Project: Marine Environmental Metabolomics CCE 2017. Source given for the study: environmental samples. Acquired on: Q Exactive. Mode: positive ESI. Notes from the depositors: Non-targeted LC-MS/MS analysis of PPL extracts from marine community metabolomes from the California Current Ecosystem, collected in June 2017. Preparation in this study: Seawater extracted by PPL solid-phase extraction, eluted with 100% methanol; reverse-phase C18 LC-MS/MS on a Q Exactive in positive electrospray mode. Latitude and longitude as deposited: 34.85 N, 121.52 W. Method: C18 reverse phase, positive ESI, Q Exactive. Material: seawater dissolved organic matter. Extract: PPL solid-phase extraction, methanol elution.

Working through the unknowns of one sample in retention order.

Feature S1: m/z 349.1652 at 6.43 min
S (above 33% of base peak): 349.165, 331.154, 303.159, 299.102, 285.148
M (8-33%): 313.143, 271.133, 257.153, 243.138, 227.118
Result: Unassigned.

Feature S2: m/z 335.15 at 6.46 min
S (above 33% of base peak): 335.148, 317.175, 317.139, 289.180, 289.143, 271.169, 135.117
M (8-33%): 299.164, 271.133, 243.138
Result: By mass alone: 135.117 C10H15+.

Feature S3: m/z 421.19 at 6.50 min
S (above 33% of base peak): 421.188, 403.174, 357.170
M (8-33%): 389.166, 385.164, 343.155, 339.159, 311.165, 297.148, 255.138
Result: Reads as calcium adduct ion (CaC18H36NO5Cl+).

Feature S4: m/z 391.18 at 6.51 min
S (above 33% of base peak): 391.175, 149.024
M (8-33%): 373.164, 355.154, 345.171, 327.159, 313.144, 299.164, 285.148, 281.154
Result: Reads as calcium adduct ion (CaC17H34NO4Cl+).

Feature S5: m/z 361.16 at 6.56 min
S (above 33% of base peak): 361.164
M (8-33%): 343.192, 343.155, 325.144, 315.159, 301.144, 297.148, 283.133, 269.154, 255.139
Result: Unknown.

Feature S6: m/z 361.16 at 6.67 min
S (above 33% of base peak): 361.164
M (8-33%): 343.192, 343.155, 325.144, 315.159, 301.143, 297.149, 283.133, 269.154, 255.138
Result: Not annotated.

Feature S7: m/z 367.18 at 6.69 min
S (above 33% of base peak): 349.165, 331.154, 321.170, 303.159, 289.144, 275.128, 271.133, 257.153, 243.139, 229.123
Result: Reads as calcium adduct ion (CaC18H31O5+).

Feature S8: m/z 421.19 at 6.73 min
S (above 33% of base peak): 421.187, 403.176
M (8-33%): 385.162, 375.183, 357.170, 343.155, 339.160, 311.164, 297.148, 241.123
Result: Reads as calcium adduct ion (CaC18H36NO5Cl+).

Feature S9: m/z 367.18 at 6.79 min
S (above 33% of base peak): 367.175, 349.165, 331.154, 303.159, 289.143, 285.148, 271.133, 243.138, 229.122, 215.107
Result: Reads as calcium adduct ion (CaC18H31O5+).

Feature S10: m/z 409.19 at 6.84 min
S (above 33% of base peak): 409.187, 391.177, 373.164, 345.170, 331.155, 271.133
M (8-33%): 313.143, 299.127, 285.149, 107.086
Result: Reads as calcium adduct ion (CaC17H36NO5Cl+).

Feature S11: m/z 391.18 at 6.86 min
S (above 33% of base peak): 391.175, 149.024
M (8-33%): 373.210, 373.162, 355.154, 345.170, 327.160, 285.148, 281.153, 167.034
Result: Reads as calcium adduct ion (CaC17H34NO4Cl+).

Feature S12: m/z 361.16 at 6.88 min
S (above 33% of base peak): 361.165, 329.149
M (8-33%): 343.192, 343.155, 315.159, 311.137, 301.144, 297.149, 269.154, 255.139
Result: Unknown.

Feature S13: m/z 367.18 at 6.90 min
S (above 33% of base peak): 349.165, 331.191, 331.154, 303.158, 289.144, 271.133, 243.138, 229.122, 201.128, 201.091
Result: Reads as calcium adduct ion (CaC18H31O5+).

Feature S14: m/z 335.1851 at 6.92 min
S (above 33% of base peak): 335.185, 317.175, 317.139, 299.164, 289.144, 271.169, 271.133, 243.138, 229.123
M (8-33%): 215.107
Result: Not annotated.

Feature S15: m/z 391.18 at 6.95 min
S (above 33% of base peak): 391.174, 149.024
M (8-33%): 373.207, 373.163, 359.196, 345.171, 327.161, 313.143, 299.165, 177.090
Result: Not annotated.
